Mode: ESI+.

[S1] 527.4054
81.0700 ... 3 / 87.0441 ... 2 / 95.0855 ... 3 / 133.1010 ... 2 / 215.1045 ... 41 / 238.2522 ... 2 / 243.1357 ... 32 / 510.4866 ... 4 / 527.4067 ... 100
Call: Low-mass fragments fit 95.0855 C7H11+, 87.0441 C4H7O2+, 81.0700 C6H9+. Observed at 6.9 min.

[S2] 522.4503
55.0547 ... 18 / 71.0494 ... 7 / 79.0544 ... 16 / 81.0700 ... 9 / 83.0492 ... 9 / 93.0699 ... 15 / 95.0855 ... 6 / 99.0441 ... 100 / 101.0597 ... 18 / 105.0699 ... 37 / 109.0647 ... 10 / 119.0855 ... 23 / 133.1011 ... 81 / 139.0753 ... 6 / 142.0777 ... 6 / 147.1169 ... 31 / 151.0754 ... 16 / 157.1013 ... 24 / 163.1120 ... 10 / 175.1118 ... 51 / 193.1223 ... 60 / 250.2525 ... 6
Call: Tentative formulas, best first: C32H60NO4+ 0.77. Assuming C32H60NO4+: peaks explained: 250.2525 C17H32N+, 193.1223 C12H17O2+, 175.1118 C12H15O+, 163.1120 C11H15O+, 157.1013 C12H13+, 151.0754 C9H11O2+, 139.0753 C8H11O2+, 119.0855 C9H11+, 109.0647 C7H9O+, 105.0699 C8H9+, 101.0597 C5H9O2+, 99.0441 C5H7O2+, 95.0855 C7H11+, 93.0699 C7H9+, 83.0492 C5H7O+, 81.0700 C6H9+, 79.0544 C6H7+, 71.0494 C4H7O+, 55.0547 C4H7+. Observed at 6.9 min.

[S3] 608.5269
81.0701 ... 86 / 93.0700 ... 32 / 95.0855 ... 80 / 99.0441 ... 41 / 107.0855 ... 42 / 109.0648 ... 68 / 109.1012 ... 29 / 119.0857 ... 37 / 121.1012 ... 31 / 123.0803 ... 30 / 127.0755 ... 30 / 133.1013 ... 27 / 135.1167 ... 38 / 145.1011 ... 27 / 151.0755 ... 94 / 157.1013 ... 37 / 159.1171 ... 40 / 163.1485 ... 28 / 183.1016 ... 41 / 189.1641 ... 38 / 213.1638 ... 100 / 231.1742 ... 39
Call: Low-mass fragments fit 163.1485 C12H19+, 159.1171 C12H15+, 157.1013 C12H13+, 119.0857 C9H11+, 109.1012 C8H13+, 107.0855 C8H11+, 95.0855 C7H11+, 93.0700 C7H9+, 81.0701 C6H9+. Tentative formulas, best first: C37H70NO5+ 0.37. Observed at 6.9 min.

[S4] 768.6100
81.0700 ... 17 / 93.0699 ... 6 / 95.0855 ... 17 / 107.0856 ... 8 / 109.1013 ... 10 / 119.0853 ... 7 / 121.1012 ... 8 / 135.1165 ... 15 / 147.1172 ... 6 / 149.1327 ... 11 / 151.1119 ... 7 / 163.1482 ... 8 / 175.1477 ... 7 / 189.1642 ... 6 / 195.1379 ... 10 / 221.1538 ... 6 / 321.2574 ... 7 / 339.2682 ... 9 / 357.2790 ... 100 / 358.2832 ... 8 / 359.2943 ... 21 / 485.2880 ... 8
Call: [M+NH4]+ of C48H78O6; a weak lead is CC(CCC(=O)O)C1CCC2C3CCC4CC(OC(=O)CCC(C)C5CCC6C7C(O)CC8CC(O)CCC8(C)C7CCC56C)CCC4(C)C3CCC12C or something close to it. Observed at 6.9 min.
Possible structures for C48H78O6 [M+NH4]+ (probability): 6% CC(CCC(=O)O)C1CCC2C3CCC4CC(OC(=O)CCC(C)C5CCC6C7C(O)CC8CC(O)CCC8(C)C7CCC56C)CCC4(C)C3CCC12C; 5% CC(CCC(=O)O)C1CCC2C3CCC4CC(OC(=O)CCC(C)C5CCC6C7CC(O)C8CC(O)CCC8(C)C7CCC56C)CCC4(C)C3CCC12C; 4% CC(CCC(=O)OC1CCC2(C)C(C1)CC(O)C1C2CCC2(C)C(C(C)CCC(=O)O)CCC12)C1CCC2C3C(O)CC4CCCCC4(C)C3CCC12C; 85% something else
Annotated peaks: m/z 81.0700 C6H9+; m/z 93.0699 C7H9+; m/z 95.0855 C7H11+; m/z 107.0856 C8H11+; m/z 109.1013 C8H13+; m/z 119.0853 C9H11+; m/z 149.1327 C11H17+; m/z 151.1119 C10H15O+; m/z 163.1482 C12H19+; m/z 175.1477 C13H19+; m/z 189.1642 C14H21+; m/z 195.1379 C12H19O2+; m/z 221.1538 C14H21O2+; m/z 321.2574 C24H33+; m/z 339.2682 C24H35O+; m/z 357.2790 C24H37O2+; m/z 359.2943 C24H39O2+; m/z 485.2880 C29H41O6+

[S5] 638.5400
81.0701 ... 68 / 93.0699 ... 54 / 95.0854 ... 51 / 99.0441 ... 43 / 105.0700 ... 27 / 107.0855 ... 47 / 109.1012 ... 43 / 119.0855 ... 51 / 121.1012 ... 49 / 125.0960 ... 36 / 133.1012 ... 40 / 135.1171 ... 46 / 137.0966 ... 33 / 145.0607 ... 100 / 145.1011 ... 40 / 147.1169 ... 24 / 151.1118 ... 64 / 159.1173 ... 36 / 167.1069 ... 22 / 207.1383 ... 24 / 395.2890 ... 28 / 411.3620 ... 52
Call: Low-mass fragments fit 159.1173 C12H15+, 145.0607 C5H9N2O3+, 137.0966 C9H13O+, 119.0855 C9H11+, 109.1012 C8H13+, 107.0855 C8H11+, 105.0700 C8H9+, 95.0854 C7H11+, 93.0699 C7H9+, 81.0701 C6H9+. Observed at 6.9 min.

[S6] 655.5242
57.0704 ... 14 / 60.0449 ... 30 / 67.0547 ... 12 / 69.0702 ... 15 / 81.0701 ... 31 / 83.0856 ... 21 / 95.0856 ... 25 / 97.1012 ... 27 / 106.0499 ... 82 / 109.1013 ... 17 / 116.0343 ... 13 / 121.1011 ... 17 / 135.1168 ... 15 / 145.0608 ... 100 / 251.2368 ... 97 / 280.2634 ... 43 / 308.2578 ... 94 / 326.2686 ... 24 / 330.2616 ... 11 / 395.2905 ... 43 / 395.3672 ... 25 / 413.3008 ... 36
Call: C37H71N2O7+; most likely C37H70N2O7 as [M+H]+. No structure assigned. Observed at 7.1 min.
Possible structures for C37H70N2O7 [M+H]+ (probability): 30% CC(C)CCCCCCCCCCCC(=O)OC(CCCCCCCCCCCC(C)C)CC(=O)NCC(=O)NC(CO)C(=O)O; 3% NAGlySer 15:0/17:0, CCCCCCCCCCCCCCC(=O)OC(CCCCCCCC)CCCCCCCC(=O)NCC(=O)NC(CO)C(=O)O; 67% something else
Annotated peaks: m/z 57.0704 C4H9+; m/z 60.0449 C2H6NO+; m/z 67.0547 C5H7+; m/z 69.0702 C5H9+; m/z 81.0701 C6H9+; m/z 83.0856 C6H11+; m/z 95.0856 C7H11+; m/z 97.1012 C7H13+; m/z 106.0499 C3H8NO3+; m/z 109.1013 C8H13+; m/z 116.0343 C4H6NO3+; m/z 145.0608 C5H9N2O3+; m/z 251.2368 C17H31O+; m/z 280.2634 C18H34NO+; m/z 308.2578 C19H34NO2+; m/z 326.2686 C19H36NO3+; m/z 395.2905 C22H39N2O4+; m/z 413.3008 C22H41N2O5+

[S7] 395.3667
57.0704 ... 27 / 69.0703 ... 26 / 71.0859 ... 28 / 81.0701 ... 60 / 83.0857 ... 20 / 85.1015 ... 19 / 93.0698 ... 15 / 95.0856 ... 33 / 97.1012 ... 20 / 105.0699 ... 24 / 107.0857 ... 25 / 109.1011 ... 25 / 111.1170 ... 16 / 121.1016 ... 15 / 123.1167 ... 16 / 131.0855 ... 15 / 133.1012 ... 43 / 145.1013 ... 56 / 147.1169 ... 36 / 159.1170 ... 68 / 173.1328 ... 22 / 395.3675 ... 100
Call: Low-mass fragments fit 173.1328 C13H17+, 159.1170 C12H15+, 131.0855 C10H11+, 123.1167 C9H15+, 111.1170 C8H15+, 109.1011 C8H13+, 107.0857 C8H11+, 105.0699 C8H9+, 97.1012 C7H13+, 95.0856 C7H11+, 93.0698 C7H9+, 85.1015 C6H13+, 83.0857 C6H11+, 81.0701 C6H9+, 71.0859 C5H11+, 69.0703 C5H9+, 57.0704 C4H9+. Observed at 7.0 min.

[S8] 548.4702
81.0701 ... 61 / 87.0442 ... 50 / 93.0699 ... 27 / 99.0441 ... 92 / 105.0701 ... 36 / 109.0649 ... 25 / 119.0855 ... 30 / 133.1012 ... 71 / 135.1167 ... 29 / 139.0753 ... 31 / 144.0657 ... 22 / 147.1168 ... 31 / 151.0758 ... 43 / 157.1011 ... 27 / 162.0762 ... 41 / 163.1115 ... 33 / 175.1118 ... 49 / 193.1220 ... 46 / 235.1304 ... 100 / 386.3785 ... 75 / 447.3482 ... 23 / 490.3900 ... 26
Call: Low-mass fragments fit 157.1011 C12H13+, 144.0657 C6H10NO3+, 119.0855 C9H11+, 105.0701 C8H9+, 93.0699 C7H9+, 87.0442 C4H7O2+, 81.0701 C6H9+. Observed at 6.9 min.

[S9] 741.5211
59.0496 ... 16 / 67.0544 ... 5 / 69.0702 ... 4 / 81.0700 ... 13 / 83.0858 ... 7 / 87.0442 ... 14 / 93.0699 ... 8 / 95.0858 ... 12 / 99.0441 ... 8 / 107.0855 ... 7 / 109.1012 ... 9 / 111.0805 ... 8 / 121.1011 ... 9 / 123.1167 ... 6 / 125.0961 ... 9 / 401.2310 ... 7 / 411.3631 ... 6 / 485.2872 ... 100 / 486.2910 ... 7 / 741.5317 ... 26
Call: Low-mass fragments fit 123.1167 C9H15+, 109.1012 C8H13+, 107.0855 C8H11+, 95.0858 C7H11+, 93.0699 C7H9+, 87.0442 C4H7O2+, 83.0858 C6H11+, 81.0700 C6H9+, 67.0544 C5H7+, 59.0496 C3H7O+. Tentative formulas, best first: C45H74O6P+ 0.18. Observed at 7.0 min.

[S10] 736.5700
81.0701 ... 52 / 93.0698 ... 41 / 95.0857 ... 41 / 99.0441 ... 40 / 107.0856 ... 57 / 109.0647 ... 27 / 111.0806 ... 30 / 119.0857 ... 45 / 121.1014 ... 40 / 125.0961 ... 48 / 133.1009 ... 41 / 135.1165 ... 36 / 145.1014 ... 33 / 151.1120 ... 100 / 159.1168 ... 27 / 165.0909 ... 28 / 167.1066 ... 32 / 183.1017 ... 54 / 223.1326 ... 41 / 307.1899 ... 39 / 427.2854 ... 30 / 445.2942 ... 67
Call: A weak lead: HexCer 35:1;O2, C41H79NO8, [M+Na]+. This ion alone may not settle the call. Observed at 7.0 min.
Annotated peaks: m/z 81.0701 C6H9+; m/z 93.0698 C7H9+; m/z 95.0857 C7H11+; m/z 99.0441 C5H7O2+; m/z 107.0856 C8H11+; m/z 109.0647 C7H9O+; m/z 111.0806 C7H11O+; m/z 119.0857 C9H11+; m/z 151.1120 C10H15O+; m/z 159.1168 C12H15+; m/z 165.0909 C10H13O2+; m/z 167.1066 C10H15O2+; m/z 183.1017 C10H15O3+; m/z 223.1326 C13H19O3+

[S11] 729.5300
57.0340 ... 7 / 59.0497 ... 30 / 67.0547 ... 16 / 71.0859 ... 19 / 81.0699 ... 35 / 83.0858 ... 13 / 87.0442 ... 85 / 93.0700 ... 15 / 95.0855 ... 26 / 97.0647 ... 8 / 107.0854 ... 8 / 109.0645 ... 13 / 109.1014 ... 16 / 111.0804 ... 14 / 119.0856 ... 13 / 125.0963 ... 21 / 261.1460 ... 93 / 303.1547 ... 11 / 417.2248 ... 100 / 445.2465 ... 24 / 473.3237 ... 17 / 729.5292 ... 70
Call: Low-mass fragments fit 119.0856 C9H11+, 109.1014 C8H13+, 107.0854 C8H11+, 95.0855 C7H11+, 93.0700 C7H9+, 87.0442 C4H7O2+, 83.0858 C6H11+, 81.0699 C6H9+, 71.0859 C5H11+, 67.0547 C5H7+, 59.0497 C3H7O+, 57.0340 C3H5O+. Observed at 6.9 min.

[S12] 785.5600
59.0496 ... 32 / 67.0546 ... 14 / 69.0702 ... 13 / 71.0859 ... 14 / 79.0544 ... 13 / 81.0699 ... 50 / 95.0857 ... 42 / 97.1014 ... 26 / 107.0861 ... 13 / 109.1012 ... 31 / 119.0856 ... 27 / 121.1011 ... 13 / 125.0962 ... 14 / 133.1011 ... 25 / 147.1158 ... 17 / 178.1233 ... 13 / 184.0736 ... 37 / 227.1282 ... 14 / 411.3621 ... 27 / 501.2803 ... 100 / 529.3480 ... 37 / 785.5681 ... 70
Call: Low-mass fragments fit 119.0856 C9H11+, 109.1012 C8H13+, 107.0861 C8H11+, 97.1014 C7H13+, 95.0857 C7H11+, 81.0699 C6H9+, 79.0544 C6H7+, 71.0859 C5H11+, 69.0702 C5H9+, 67.0546 C5H7+, 59.0496 C3H7O+. Observed at 7.0 min.

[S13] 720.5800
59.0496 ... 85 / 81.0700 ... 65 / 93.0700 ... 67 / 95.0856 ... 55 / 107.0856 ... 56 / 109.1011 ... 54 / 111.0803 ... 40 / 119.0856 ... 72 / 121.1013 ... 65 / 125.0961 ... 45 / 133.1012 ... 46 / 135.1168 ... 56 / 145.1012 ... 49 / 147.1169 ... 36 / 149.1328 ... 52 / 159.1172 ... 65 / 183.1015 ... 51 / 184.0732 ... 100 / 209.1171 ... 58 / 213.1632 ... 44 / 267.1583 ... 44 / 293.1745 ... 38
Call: Low-mass fragments fit 159.1172 C12H15+, 149.1328 C11H17+, 119.0856 C9H11+, 109.1011 C8H13+, 107.0856 C8H11+, 95.0856 C7H11+, 93.0700 C7H9+, 81.0700 C6H9+, 59.0496 C3H7O+. Observed at 7.0 min.

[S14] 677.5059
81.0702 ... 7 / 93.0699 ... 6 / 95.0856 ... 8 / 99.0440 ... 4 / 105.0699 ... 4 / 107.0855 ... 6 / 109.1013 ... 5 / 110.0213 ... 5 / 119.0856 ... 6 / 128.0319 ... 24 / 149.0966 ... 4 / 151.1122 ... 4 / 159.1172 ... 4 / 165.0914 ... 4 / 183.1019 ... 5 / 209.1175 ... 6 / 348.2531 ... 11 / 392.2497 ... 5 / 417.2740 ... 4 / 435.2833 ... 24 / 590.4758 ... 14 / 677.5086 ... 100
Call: [M+Na]+ of C37H70N2O7; a weak lead is CC(C)CCCCCCCCCCCC(=O)OC(CCCCCCCCCCCC(C)C)CC(=O)NCC(=O)NC(CO)C(=O)O or something close to it. Observed at 7.0 min.
Possible structures for C37H70N2O7 [M+Na]+ (probability): 34% CC(C)CCCCCCCCCCCC(=O)OC(CCCCCCCCCCCC(C)C)CC(=O)NCC(=O)NC(CO)C(=O)O; 8% NAGlySer 15:0/17:0, CCCCCCCCCCCCCCC(=O)OC(CCCCCCCC)CCCCCCCC(=O)NCC(=O)NC(CO)C(=O)O; 4% CCCC(C)CCCCCCCCCC(CC(=O)NCC(=O)NC(CO)C(=O)O)OC(=O)CCCCCCCCCCCC(C)C; 54% something else
Annotated peaks: m/z 81.0702 C6H9+; m/z 93.0699 C7H9+; m/z 95.0856 C7H11+; m/z 99.0440 C5H7O2+; m/z 105.0699 C8H9+; m/z 107.0855 C8H11+; m/z 109.1013 C8H13+; m/z 110.0213 C3H5NNaO2+; m/z 119.0856 C9H11+; m/z 128.0319 C3H7NNaO3+; m/z 149.0966 C10H13O+; m/z 151.1122 C10H15O+; m/z 159.1172 C12H15+; m/z 165.0914 C10H13O2+; m/z 183.1019 C10H15O3+; m/z 209.1175 C12H17O3+; m/z 417.2740 C22H38N2NaO4+; m/z 435.2833 C22H40N2NaO5+; m/z 677.5086 C37H70N2NaO7+ precursor

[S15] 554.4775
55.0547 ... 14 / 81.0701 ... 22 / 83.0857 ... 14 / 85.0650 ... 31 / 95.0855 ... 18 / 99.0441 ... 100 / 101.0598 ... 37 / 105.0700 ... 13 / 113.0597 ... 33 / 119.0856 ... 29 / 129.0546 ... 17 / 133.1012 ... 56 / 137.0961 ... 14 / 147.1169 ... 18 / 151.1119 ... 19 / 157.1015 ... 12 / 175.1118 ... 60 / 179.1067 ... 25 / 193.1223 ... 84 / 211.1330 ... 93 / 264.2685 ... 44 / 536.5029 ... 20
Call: [M+H]+ of C33H63NO5; a weak lead is CC(C)CCCCCCCCCCCC(=O)OC(CCCCCCCCCCC(C)C)CC(=O)NCC(=O)O or something close to it. This scan alone may not settle the call. Observed at 6.9 min.
Possible structures for C33H63NO5 [M+H]+ (probability): 12% Topostin B-553, CCCCCCCCCCCCCC(CC(=O)NCC(=O)O)OC(=O)CCCCCCCCCCCC(C)C; 10% CC(C)CCCCCCCCCCCC(=O)OC(CCCCCCCCCCC(C)C)CC(=O)NCC(=O)O; 78% something else
Annotated peaks: m/z 55.0547 C4H7+; m/z 81.0701 C6H9+; m/z 83.0857 C6H11+; m/z 85.0650 C5H9O+; m/z 95.0855 C7H11+; m/z 99.0441 C5H7O2+; m/z 101.0598 C5H9O2+; m/z 105.0700 C8H9+; m/z 113.0597 C6H9O2+; m/z 119.0856 C9H11+; m/z 129.0546 C6H9O3+; m/z 137.0961 C9H13O+; m/z 151.1119 C10H15O+; m/z 157.1015 C12H13+; m/z 175.1118 C12H15O+; m/z 179.1067 C11H15O2+; m/z 193.1223 C12H17O2+; m/z 211.1330 C12H19O3+; m/z 264.2685 C18H34N+

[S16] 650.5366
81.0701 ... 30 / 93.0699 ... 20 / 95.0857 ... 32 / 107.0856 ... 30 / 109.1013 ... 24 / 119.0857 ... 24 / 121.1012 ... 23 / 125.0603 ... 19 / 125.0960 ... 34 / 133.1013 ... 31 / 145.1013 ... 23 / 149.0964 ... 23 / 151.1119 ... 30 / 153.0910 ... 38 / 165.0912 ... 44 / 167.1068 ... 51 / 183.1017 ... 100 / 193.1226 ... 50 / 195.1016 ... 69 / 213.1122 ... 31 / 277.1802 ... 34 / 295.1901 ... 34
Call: Low-mass fragments fit 125.0603 C7H9O2+, 119.0857 C9H11+, 109.1013 C8H13+, 107.0856 C8H11+, 95.0857 C7H11+, 93.0699 C7H9+, 81.0701 C6H9+. Tentative formulas, best first: C39H72NO6+ 0.49. Observed at 6.9 min.

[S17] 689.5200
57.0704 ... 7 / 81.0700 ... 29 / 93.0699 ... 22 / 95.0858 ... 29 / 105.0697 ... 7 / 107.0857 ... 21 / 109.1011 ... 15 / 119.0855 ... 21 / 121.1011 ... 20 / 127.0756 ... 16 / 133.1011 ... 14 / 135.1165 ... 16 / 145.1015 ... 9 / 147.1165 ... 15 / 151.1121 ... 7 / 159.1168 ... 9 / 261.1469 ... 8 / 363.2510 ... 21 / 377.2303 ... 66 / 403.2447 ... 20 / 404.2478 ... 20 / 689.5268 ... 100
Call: Low-mass fragments fit 159.1168 C12H15+, 151.1121 C10H15O+, 119.0855 C9H11+, 109.1011 C8H13+, 107.0857 C8H11+, 105.0697 C8H9+, 95.0858 C7H11+, 93.0699 C7H9+, 81.0700 C6H9+, 57.0704 C4H9+. Tentative formulas, best first: C37H74N2O7P+ 0.12. Observed at 7.0 min.

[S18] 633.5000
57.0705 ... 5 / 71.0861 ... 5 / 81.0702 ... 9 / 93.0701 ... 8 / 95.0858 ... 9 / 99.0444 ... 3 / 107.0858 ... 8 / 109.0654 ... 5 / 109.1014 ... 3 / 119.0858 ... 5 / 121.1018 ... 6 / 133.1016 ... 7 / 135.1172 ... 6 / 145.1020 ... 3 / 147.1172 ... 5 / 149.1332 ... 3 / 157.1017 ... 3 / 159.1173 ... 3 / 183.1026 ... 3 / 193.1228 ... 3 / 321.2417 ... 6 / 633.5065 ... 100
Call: Low-mass fragments fit 159.1173 C12H15+, 157.1017 C12H13+, 149.1332 C11H17+, 119.0858 C9H11+, 109.1014 C8H13+, 109.0654 C7H9O+, 107.0858 C8H11+, 99.0444 C5H7O2+, 95.0858 C7H11+, 93.0701 C7H9+, 81.0702 C6H9+, 71.0861 C5H11+, 57.0705 C4H9+. Tentative formulas, best first: C39H70O4P+ 0.15. Observed at 7.0 min.

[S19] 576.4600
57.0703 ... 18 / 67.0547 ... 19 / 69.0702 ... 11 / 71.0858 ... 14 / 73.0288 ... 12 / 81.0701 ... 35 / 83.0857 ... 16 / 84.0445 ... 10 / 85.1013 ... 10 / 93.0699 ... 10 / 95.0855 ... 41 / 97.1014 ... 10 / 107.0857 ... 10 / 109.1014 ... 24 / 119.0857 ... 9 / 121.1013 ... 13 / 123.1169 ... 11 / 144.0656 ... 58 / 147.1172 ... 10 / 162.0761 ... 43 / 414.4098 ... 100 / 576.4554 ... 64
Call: Precursor loses C6H10O5 to 414.4098. Tentative formulas, best first: C35H62NO5+ 0.72. Assuming C35H62NO5+: fragment formulas: 414.4098 C29H52N+, 162.0761 C6H12NO4+, 123.1169 C9H15+, 119.0857 C9H11+, 109.1014 C8H13+, 107.0857 C8H11+, 97.1014 C7H13+, 95.0855 C7H11+, 93.0699 C7H9+, 85.1013 C6H13+, 83.0857 C6H11+, 81.0701 C6H9+, 73.0288 C3H5O2+, 71.0858 C5H11+, 69.0702 C5H9+, 67.0547 C5H7+, 57.0703 C4H9+. Observed at 6.9 min.

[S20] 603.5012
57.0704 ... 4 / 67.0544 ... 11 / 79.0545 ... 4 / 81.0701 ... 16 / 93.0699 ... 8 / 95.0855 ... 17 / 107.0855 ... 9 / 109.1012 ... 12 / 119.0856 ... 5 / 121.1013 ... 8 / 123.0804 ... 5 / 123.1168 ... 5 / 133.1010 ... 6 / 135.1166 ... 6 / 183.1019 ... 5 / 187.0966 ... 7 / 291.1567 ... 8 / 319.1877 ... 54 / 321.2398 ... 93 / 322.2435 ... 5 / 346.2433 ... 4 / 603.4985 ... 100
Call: Best ion formula, uncertain: C38H67O5+. This scan alone may not settle the call. Observed at 7.0 min.

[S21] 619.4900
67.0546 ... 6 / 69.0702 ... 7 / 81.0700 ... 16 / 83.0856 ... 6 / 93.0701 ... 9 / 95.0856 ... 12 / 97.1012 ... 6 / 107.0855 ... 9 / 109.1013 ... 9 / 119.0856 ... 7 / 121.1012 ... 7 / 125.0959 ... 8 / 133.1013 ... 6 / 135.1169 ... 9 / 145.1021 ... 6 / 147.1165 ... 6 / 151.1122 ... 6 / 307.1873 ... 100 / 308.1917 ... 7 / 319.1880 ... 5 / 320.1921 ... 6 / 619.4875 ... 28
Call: Best ion formula, uncertain: C36H68NaO6+. Observed at 7.0 min.
Annotated peaks: m/z 67.0546 C5H7+; m/z 69.0702 C5H9+; m/z 81.0700 C6H9+; m/z 83.0856 C6H11+; m/z 93.0701 C7H9+; m/z 95.0856 C7H11+; m/z 97.1012 C7H13+; m/z 107.0855 C8H11+; m/z 109.1013 C8H13+; m/z 119.0856 C9H11+; m/z 151.1122 C10H15O+; m/z 307.1873 C16H28NaO4+; m/z 319.1880 C17H28NaO4+; m/z 619.4875 C36H68NaO6+ precursor

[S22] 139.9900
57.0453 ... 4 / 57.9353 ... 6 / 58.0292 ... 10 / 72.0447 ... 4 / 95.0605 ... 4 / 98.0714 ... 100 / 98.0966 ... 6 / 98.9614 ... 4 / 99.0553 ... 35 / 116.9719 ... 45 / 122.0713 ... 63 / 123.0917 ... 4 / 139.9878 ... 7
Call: Not annotated. Observed at 6.9 min.

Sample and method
Organism: Homo sapiens
Instrument: Q Exactive
Sample metadata: material: feces; clinical group: healthy; method: C18 positive ESI, Q Exactive; extract: ethanol-water (9:1)
Project: Amerindians UrbanizationGradient
Repository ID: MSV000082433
